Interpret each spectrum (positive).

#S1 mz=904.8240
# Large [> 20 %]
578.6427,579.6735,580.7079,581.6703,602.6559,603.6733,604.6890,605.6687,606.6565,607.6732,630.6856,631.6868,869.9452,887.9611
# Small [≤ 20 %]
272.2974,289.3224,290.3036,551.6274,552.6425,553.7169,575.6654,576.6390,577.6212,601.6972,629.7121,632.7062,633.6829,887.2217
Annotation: Tentative composition C57H108NO6+. The selected precursor is its M+2 isotope peak. RT 4288 s.

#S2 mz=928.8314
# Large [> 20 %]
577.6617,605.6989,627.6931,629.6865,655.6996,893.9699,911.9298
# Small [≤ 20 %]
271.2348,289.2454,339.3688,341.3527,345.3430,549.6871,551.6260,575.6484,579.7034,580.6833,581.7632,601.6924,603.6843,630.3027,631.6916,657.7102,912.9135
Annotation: Tentative composition C59H110NO6+. RT 4291 s.

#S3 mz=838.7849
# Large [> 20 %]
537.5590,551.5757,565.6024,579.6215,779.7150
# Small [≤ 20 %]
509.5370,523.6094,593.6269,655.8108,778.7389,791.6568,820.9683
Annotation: The ion is C52H104NO6+. A better scan would help confirm this. RT 4297 s.

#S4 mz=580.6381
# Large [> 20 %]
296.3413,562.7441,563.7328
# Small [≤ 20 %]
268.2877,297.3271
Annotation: Likely inorganic or metal-containing ion. A better scan would help confirm this. Estimated probability 0.78. RT 4298 s.

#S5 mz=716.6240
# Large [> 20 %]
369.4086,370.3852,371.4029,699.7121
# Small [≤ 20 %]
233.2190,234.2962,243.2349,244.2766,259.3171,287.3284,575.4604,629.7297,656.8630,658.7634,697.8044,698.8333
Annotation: The ion is C49H80NO2+. The selected precursor is its M+2 isotope peak. RT 4300 s.

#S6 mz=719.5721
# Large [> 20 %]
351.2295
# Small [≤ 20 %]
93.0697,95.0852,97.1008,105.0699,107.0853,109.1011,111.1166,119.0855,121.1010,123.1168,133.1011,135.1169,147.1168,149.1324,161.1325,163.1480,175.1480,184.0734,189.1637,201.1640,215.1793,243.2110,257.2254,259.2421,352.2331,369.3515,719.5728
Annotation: Probably CE 22:6, C49H76O2, as [M+Na]+. Estimated probability 0.72. RT 4300 s.
Assigned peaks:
- m/z 95.0852 C7H11+
- m/z 109.1011 C8H13+
- m/z 121.1010 C9H13+
- m/z 123.1168 C9H15+
- m/z 135.1169 C10H15+
- m/z 147.1168 C11H15+
- m/z 149.1324 C11H17+
- m/z 161.1325 C12H17+
- m/z 175.1480 C13H19+
- m/z 215.1793 C16H23+
- m/z 351.2295 C22H32NaO2+
- m/z 369.3515 C27H45+
- m/z 719.5728 precursor

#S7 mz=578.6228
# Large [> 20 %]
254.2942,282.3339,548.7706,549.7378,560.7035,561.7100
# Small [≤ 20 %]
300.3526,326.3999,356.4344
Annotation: Likely inorganic or metal-containing ion. Estimated probability 0.65. RT 4302 s.

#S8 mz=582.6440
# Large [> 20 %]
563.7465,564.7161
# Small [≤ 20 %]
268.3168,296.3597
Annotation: Likely inorganic or metal-containing ion. Estimated probability 0.65. RT 4308 s.

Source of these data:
Organism: Homo sapiens
Mass spectrometer: LTQ Orbitrap Velos
Study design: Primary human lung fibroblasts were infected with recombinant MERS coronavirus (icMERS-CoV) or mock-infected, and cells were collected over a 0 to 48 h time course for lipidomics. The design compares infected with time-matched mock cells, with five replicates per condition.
Material: primary lung fibroblasts
Method: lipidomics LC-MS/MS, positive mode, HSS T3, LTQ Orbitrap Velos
Treatment: icMERS-CoV infection
Time: 12 h
Title: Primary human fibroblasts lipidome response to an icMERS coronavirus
